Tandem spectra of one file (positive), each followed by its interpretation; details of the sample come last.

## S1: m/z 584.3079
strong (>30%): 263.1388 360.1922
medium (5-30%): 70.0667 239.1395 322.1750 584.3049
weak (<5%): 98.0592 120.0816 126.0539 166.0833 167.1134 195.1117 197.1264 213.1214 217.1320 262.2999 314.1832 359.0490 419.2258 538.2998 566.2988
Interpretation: C30H42N5O7+; most likely C30H41N5O7 as [M+H]+. No structure assigned. Class: Polypeptides. This scan alone may not settle the call. tR 995 s.
Peaks:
  239.1395 C12H19N2O3+
  263.1388 C14H19N2O3+
  314.1832 C13H24N5O4+
  360.1922 C19H26N3O4+
  584.3049 C30H42N5O7+ precursor

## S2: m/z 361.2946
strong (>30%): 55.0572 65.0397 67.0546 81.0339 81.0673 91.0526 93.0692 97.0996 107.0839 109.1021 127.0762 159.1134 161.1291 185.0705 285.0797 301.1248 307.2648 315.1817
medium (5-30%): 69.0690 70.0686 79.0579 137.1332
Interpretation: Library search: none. Formula: undetermined. Losses from the precursor: 3 H2O to 307.2648. By mass alone: 137.1332 C10H17+, 127.0762 C7H11O2+, 109.1021 C8H13+, 69.0690 C5H9+, 67.0546 C5H7+, 65.0397 C5H5+. tR 995 s.

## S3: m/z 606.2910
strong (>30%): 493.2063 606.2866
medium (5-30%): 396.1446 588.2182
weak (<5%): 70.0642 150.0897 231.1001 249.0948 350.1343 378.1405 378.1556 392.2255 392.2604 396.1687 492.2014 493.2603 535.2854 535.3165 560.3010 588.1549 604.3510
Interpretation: C30H41N5NaO7+; most likely C30H41N5O7 as [M+Na]+. No structure assigned. This scan alone may not settle the call. tR 986 s.
Peaks:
  392.2604 C26H34NO2+
  606.2866 C30H41N5NaO7+ precursor

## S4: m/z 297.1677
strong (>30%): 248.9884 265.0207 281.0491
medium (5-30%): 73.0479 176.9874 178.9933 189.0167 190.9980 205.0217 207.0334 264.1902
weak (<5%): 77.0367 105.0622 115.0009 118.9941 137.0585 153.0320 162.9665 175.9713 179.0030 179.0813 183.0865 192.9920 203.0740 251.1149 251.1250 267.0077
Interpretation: Likely siloxane background ion. tR 988 s.

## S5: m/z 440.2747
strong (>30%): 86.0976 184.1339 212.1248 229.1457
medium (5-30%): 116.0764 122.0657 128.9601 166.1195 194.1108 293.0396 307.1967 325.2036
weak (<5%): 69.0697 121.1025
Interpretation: Ion formula probably C22H38N3O6+. tR 1000 s.
Peaks:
  86.0976 C5H12N+
  166.1195 C5H16N3O3+
  184.1339 C10H18NO2+
  194.1108 C15H14+•
  212.1248 C6H18N3O5+
  229.1457 C12H21O4+
  325.2036 C18H29O5+

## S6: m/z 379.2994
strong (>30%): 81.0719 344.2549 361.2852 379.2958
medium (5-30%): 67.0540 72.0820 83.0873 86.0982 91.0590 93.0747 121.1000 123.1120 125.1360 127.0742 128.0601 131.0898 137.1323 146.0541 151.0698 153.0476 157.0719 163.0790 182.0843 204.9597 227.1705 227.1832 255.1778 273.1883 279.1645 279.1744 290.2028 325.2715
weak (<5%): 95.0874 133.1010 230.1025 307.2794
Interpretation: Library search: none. Formula: undetermined. By mass alone: 137.1323 C10H17+, 72.0820 C4H10N+, 67.0540 C5H7+. tR 990 s.

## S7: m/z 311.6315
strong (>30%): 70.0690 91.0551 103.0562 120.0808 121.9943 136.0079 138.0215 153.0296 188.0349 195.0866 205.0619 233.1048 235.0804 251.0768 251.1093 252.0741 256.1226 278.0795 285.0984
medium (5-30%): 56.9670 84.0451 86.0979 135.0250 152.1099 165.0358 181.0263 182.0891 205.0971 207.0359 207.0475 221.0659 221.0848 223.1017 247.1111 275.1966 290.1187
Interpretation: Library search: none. Formula: undetermined. By mass alone: 91.0551 C7H7+, 84.0451 C4H6NO+. tR 1004 s.

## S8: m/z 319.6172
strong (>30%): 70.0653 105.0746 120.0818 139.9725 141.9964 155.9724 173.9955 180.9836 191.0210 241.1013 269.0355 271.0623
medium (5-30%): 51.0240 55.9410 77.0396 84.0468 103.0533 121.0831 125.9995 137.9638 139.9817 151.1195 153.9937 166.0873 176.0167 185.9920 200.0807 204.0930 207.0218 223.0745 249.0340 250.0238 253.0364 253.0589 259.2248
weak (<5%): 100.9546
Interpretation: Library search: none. Formula: undetermined. By mass alone: 77.0396 C6H5+, 70.0653 C4H8N+, 51.0240 C4H3+. tR 998 s.

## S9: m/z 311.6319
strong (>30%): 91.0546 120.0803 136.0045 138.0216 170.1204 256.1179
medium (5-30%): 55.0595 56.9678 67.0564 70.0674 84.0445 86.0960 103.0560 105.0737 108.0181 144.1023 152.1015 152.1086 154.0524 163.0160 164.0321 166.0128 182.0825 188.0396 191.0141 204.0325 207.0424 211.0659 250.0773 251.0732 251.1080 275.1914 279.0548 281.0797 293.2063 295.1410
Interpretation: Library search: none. Formula: undetermined. By mass alone: 91.0546 C7H7+, 86.0960 C5H12N+, 84.0445 C4H6NO+. tR 995 s.

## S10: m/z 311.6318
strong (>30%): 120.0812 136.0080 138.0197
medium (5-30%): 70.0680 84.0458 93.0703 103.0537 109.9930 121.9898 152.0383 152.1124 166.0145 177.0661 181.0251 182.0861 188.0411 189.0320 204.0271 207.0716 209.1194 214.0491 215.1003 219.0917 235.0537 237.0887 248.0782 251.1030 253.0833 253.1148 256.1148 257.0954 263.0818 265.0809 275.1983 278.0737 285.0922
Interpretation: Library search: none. Formula: undetermined. By mass alone: 93.0703 C7H9+, 84.0458 C4H6NO+. tR 1002 s.

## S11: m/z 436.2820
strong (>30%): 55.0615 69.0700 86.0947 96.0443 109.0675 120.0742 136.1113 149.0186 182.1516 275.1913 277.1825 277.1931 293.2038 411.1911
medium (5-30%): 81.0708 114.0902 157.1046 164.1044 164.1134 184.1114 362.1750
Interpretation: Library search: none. Formula: undetermined. By mass alone: 81.0708 C6H9+, 69.0700 C5H9+. tR 988 s.

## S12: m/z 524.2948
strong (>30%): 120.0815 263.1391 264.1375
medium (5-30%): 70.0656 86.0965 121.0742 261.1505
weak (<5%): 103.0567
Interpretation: Composition C29H39N4O5+; not identified further. What was isolated is the M+1 isotope of that ion. tR 996 s.

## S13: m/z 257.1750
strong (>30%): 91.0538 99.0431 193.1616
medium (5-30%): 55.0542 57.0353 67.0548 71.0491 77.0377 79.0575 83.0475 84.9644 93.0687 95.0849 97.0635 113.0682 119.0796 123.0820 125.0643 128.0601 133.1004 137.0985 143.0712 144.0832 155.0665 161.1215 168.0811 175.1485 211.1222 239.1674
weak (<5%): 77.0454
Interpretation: C14H25O4+; most likely C14H24O4 as [M+H]+. No structure assigned. tR 991 s.

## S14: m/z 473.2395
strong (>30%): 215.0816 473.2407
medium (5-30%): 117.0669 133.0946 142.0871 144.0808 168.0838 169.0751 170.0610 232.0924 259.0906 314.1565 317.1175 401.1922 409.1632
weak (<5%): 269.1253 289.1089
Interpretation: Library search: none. Formula: undetermined. By mass alone: 144.0808 C10H10N+, 142.0871 C7H12NO2+. tR 988 s.

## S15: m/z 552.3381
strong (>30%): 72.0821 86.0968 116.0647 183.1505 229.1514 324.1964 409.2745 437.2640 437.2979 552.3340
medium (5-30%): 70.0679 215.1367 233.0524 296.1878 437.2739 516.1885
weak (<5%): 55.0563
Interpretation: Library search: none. Formula: undetermined. By mass alone: 86.0968 C5H12N+, 72.0821 C4H10N+. tR 997 s.

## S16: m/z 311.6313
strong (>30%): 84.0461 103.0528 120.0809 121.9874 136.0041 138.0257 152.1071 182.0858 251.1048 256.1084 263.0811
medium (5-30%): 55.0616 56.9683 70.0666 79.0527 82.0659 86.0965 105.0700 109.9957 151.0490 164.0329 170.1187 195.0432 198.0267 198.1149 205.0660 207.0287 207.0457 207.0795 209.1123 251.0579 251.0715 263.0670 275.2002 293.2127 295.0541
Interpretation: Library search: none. Formula: undetermined. By mass alone: 105.0700 C8H9+, 86.0965 C5H12N+, 82.0659 C5H8N+. tR 996 s.

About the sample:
Source given for the study: vinegar
Instrument: Agilent 5977B,  TripleTOF5600
Sample metadata: material: commercial vinegar
Project: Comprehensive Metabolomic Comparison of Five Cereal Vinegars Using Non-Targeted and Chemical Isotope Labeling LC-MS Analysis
Keywords: GC-MS, LC-MS
